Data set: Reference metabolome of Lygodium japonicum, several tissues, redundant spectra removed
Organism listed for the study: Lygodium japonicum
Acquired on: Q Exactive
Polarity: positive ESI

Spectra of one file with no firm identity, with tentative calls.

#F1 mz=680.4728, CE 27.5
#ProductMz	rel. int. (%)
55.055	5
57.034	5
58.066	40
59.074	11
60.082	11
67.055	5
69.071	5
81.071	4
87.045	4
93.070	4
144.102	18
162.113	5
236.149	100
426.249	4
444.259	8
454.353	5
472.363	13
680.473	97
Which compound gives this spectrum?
Best ion formula, uncertain: C38H66NO9+.
Annotated peaks: 680.473: C38H66NO9+ precursor; 472.363: C26H50NO6+; 454.353: C26H48NO5+; 444.259: C22H38NO8+; 426.249: C22H36NO7+; 236.149: C10H22NO5+; 162.113: C7H16NO3+; 144.102: C7H14NO2+; 93.070: C7H9+; 87.045: C4H7O2+; 81.071: C6H9+; 69.071: C5H9+; 67.055: C5H7+; 60.082: C3H10N+; 58.066: C3H8N+; 57.034: C3H5O+; 55.055: C4H7+

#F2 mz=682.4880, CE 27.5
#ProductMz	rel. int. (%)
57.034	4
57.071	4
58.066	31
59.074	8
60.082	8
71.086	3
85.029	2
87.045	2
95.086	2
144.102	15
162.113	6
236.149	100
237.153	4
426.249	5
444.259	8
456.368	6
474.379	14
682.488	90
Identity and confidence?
Best ion formula, uncertain: C38H68NO9+.
Annotated peaks: 682.488: C38H68NO9+ precursor; 474.379: C26H52NO6+; 456.368: C26H50NO5+; 444.259: C22H38NO8+; 426.249: C22H36NO7+; 236.149: C10H22NO5+; 162.113: C7H16NO3+; 144.102: C7H14NO2+; 60.082: C3H10N+; 58.066: C3H8N+; 57.034: C3H5O+

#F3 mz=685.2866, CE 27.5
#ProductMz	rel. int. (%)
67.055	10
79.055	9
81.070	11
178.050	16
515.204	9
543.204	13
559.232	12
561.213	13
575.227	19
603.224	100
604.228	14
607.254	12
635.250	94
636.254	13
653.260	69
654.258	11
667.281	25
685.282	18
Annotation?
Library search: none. Formula: undetermined. Fragments with one fitting formula: 81.070 C6H9+, 67.055 C5H7+.

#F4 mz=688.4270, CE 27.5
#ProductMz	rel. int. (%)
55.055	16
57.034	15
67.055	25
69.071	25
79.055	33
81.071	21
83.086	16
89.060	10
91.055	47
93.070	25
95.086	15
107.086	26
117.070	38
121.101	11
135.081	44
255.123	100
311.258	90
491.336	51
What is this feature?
Best ion formula, uncertain: C35H62NO12+.
Annotated peaks: 491.336: C29H47O6+; 311.258: C19H35O3+; 255.123: C13H19O5+; 135.081: C9H11O+; 121.101: C9H13+; 117.070: C9H9+; 107.086: C8H11+; 95.086: C7H11+; 93.070: C7H9+; 91.055: C7H7+; 89.060: C4H9O2+; 83.086: C6H11+; 81.071: C6H9+; 79.055: C6H7+; 69.071: C5H9+; 67.055: C5H7+; 57.034: C3H5O+; 55.055: C4H7+

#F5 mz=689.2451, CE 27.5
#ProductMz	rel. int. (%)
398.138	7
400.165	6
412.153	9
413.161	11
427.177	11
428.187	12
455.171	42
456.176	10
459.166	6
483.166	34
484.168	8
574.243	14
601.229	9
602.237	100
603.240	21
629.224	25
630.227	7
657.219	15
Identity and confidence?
Best ion formula, uncertain: C35H37N4O11+.
Annotated peaks: 657.219: C34H33N4O10+ (CH4O lost); 629.224: C33H33N4O9+ (C2H4O2 lost); 601.229: C32H33N4O8+ (C3H4O3 lost); 574.243: C31H34N4O7+•; 459.166: C24H27O9+

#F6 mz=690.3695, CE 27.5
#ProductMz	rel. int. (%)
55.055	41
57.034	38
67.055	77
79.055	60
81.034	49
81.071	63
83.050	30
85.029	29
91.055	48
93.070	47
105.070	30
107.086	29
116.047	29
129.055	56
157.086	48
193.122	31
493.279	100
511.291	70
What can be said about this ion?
Likely formula C33H52O14 ([M+NH4]+, ion C33H56NO14+).
Annotated peaks: 511.291: C27H43O9+; 493.279: C27H41O8+; 193.122: C12H17O2+; 157.086: C8H13O3+; 129.055: C6H9O3+; 107.086: C8H11+; 105.070: C8H9+; 93.070: C7H9+; 91.055: C7H7+; 85.029: C4H5O2+; 83.050: C5H7O+; 81.071: C6H9+; 81.034: C5H5O+; 79.055: C6H7+; 67.055: C5H7+; 57.034: C3H5O+; 55.055: C4H7+

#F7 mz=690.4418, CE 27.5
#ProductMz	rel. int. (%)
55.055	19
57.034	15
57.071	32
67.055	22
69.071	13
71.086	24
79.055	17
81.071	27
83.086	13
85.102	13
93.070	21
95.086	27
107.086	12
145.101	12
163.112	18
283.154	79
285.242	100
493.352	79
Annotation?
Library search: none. Ranked ion formulas (unconfirmed): C35H64NO12+ 0.48. Fragments with one fitting formula: 163.112 C11H15O+, 145.101 C11H13+, 107.086 C8H11+, 95.086 C7H11+, 93.070 C7H9+, 85.102 C6H13+, 83.086 C6H11+, 81.071 C6H9+, 79.055 C6H7+.

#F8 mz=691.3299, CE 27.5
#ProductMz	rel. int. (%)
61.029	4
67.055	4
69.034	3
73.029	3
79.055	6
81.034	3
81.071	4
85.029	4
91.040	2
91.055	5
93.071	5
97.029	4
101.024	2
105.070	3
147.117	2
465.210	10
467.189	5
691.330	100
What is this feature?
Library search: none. Ranked ion formulas (unconfirmed): C34H52NaO13+ 0.14. Fragments with one fitting formula: 147.117 C11H15+, 105.070 C8H9+, 101.024 C4H5O3+, 97.029 C5H5O2+, 93.071 C7H9+, 91.055 C7H7+, 91.040 C3H7O3+, 85.029 C4H5O2+, 81.071 C6H9+, 79.055 C6H7+.

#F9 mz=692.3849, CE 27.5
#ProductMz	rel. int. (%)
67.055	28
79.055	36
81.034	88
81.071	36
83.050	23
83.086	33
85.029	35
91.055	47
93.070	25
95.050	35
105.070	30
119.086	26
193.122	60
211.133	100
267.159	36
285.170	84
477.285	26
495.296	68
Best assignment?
A weak lead: MGDG 24:4;O4, C33H54O14, [M+NH4]+.
Annotated peaks: 495.296: C27H43O8+; 285.170: C15H25O5+; 267.159: C15H23O4+; 211.133: C12H19O3+; 193.122: C12H17O2+; 119.086: C9H11+; 105.070: C8H9+; 95.050: C6H7O+; 93.070: C7H9+; 91.055: C7H7+; 85.029: C4H5O2+; 83.086: C6H11+; 83.050: C5H7O+; 81.071: C6H9+; 81.034: C5H5O+; 79.055: C6H7+; 67.055: C5H7+

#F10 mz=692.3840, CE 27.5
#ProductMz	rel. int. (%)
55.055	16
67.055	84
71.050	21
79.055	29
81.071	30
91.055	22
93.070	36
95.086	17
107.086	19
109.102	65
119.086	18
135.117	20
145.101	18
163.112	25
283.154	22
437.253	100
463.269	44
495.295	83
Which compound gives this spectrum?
A weak lead: MGDG 24:4;O4, C33H54O14, [M+NH4]+.
Annotated peaks: 495.295: C27H43O8+; 437.253: C24H37O7+; 283.154: C15H23O5+; 163.112: C11H15O+; 145.101: C11H13+; 135.117: C10H15+; 119.086: C9H11+; 109.102: C8H13+; 107.086: C8H11+; 95.086: C7H11+; 93.070: C7H9+; 91.055: C7H7+; 81.071: C6H9+; 79.055: C6H7+; 71.050: C4H7O+; 67.055: C5H7+; 55.055: C4H7+

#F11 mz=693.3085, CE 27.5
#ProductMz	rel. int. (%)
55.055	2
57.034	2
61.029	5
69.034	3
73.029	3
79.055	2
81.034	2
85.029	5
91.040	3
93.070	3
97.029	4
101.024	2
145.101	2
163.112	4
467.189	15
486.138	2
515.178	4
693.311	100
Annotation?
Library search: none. Formula: undetermined. Fragments with one fitting formula: 163.112 C11H15O+, 101.024 C4H5O3+, 97.029 C5H5O2+, 93.070 C7H9+, 91.040 C3H7O3+, 85.029 C4H5O2+, 81.034 C5H5O+, 79.055 C6H7+, 69.034 C4H5O+.

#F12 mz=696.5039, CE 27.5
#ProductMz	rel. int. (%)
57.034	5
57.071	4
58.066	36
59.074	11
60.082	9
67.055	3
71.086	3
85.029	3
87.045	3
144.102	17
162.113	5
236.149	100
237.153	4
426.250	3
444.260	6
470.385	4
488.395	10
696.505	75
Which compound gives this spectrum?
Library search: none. Formula: undetermined. Fragments with one fitting formula: 162.113 C7H16NO3+, 144.102 C7H14NO2+.

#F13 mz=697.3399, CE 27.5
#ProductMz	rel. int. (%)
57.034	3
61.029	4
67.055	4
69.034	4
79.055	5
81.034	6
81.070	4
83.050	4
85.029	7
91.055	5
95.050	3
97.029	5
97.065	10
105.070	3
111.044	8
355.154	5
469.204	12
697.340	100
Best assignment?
Best ion formula, uncertain: C33H54NaO14+.
Annotated peaks: 697.340: C33H54NaO14+ precursor; 469.204: C21H34NaO10+; 355.154: C21H23O5+; 111.044: C6H7O2+; 105.070: C8H9+; 97.065: C6H9O+; 97.029: C5H5O2+; 95.050: C6H7O+; 91.055: C7H7+; 85.029: C4H5O2+; 83.050: C5H7O+; 81.070: C6H9+; 81.034: C5H5O+; 79.055: C6H7+; 69.034: C4H5O+; 67.055: C5H7+; 61.029: C2H5O2+; 57.034: C3H5O+

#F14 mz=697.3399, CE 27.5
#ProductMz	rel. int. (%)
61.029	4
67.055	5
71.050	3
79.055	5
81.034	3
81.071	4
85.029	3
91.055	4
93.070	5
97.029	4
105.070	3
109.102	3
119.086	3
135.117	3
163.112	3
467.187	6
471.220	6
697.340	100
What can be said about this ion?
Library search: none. Formula: undetermined. Fragments with one fitting formula: 163.112 C11H15O+, 135.117 C10H15+, 119.086 C9H11+, 109.102 C8H13+, 105.070 C8H9+, 97.029 C5H5O2+, 93.070 C7H9+, 91.055 C7H7+, 85.029 C4H5O2+, 81.071 C6H9+, 79.055 C6H7+, 71.050 C4H7O+.

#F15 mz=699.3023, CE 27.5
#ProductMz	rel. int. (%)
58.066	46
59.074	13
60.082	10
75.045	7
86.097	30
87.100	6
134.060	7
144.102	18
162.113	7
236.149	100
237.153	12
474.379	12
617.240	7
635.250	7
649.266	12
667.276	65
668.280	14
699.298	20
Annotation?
Likely formula C38H42N4O9 ([M+H]+, ion C38H43N4O9+). Class: Tetrapyrroles and derivatives.
Annotated peaks: 699.298: C38H43N4O9+ precursor; 667.276: C37H39N4O8+ (CH4O lost); 649.266: C37H37N4O7+ (CH6O2 lost); 635.250: C36H35N4O7+ (C2H8O2 lost); 617.240: C36H33N4O6+ (C2H10O3 lost); 236.149: C10H22NO5+; 162.113: C7H16NO3+; 144.102: C7H14NO2+; 134.060: C8H8NO+; 86.097: C5H12N+; 75.045: C3H7O2+; 60.082: C3H10N+; 58.066: C3H8N+

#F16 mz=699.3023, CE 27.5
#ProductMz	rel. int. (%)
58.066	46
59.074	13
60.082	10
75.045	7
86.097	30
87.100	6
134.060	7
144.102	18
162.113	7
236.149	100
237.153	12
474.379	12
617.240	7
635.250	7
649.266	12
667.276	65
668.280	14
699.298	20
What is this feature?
Likely formula C38H42N4O9 ([M+H]+, ion C38H43N4O9+). Class: Tetrapyrroles and derivatives.
Annotated peaks: 699.298: C38H43N4O9+ precursor; 667.276: C37H39N4O8+ (CH4O lost); 649.266: C37H37N4O7+ (CH6O2 lost); 635.250: C36H35N4O7+ (C2H8O2 lost); 617.240: C36H33N4O6+ (C2H10O3 lost); 236.149: C10H22NO5+; 162.113: C7H16NO3+; 144.102: C7H14NO2+; 134.060: C8H8NO+; 86.097: C5H12N+; 75.045: C3H7O2+; 60.082: C3H10N+; 58.066: C3H8N+

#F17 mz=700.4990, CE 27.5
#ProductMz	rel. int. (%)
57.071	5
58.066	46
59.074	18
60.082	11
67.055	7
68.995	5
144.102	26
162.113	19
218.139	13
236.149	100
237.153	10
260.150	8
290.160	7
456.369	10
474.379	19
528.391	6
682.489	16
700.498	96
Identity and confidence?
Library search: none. Formula: undetermined. Mass differences fit H2O to 682.489. Fragments with one fitting formula: 162.113 C7H16NO3+, 144.102 C7H14NO2+.

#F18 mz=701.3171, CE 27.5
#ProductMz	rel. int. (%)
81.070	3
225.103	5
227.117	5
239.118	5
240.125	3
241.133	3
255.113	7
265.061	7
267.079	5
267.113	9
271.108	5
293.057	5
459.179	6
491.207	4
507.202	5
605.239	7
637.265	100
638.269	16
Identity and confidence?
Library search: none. Formula: undetermined.

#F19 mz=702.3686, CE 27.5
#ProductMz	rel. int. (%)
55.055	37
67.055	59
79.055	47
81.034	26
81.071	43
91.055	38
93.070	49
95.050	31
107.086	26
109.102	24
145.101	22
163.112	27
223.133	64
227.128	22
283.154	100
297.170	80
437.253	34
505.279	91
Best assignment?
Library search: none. Ranked ion formulas (unconfirmed): C34H56NO14+ 0.22. Fragments with one fitting formula: 163.112 C11H15O+, 145.101 C11H13+, 109.102 C8H13+, 107.086 C8H11+, 95.050 C6H7O+, 93.070 C7H9+, 91.055 C7H7+, 81.071 C6H9+, 81.034 C5H5O+, 79.055 C6H7+.

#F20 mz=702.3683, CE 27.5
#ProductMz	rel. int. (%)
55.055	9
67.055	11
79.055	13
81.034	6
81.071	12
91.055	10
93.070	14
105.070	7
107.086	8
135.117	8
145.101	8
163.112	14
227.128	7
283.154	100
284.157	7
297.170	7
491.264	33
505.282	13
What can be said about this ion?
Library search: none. Ranked ion formulas (unconfirmed): C34H56NO14+ 0.16. Fragments with one fitting formula: 163.112 C11H15O+, 145.101 C11H13+, 135.117 C10H15+, 107.086 C8H11+, 105.070 C8H9+, 93.070 C7H9+, 91.055 C7H7+, 81.071 C6H9+, 81.034 C5H5O+, 79.055 C6H7+, 67.055 C5H7+.

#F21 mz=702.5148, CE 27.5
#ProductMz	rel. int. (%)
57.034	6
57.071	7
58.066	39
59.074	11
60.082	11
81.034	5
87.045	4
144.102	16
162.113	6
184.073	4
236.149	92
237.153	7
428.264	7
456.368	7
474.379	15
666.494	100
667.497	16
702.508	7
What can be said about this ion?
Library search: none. Formula: undetermined. Mass differences fit 2 H2O to 666.494. Fragments with one fitting formula: 162.113 C7H16NO3+, 144.102 C7H14NO2+, 81.034 C5H5O+.

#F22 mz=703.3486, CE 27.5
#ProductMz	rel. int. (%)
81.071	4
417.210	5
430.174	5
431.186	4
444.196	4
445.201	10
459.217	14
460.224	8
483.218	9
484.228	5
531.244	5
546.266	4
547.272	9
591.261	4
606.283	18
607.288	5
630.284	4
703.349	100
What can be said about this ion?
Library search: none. Formula: undetermined.

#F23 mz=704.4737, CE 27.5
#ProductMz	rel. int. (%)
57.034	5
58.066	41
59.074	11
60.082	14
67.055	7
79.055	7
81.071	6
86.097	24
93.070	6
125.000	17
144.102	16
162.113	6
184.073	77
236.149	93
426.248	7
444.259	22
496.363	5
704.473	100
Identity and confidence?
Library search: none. Formula: undetermined. Fragments with one fitting formula: 162.113 C7H16NO3+, 144.102 C7H14NO2+, 93.070 C7H9+, 86.097 C5H12N+, 81.071 C6H9+, 79.055 C6H7+.

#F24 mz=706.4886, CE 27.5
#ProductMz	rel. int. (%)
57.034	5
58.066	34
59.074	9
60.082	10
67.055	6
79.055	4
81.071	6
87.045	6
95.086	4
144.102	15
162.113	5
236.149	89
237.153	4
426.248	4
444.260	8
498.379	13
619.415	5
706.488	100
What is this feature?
Best ion formula, uncertain: C40H68NO9+.
Annotated peaks: 706.488: C40H68NO9+ precursor; 498.379: C28H52NO6+; 444.260: C22H38NO8+; 236.149: C10H22NO5+; 162.113: C7H16NO3+; 144.102: C7H14NO2+; 95.086: C7H11+; 87.045: C4H7O2+; 81.071: C6H9+; 79.055: C6H7+; 67.055: C5H7+; 60.082: C3H10N+; 58.066: C3H8N+; 57.034: C3H5O+

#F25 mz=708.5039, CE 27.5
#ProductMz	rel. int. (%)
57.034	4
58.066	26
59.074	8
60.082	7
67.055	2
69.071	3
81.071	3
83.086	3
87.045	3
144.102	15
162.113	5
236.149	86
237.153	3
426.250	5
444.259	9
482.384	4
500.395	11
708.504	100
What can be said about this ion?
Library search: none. Formula: undetermined. Fragments with one fitting formula: 162.113 C7H16NO3+, 144.102 C7H14NO2+.
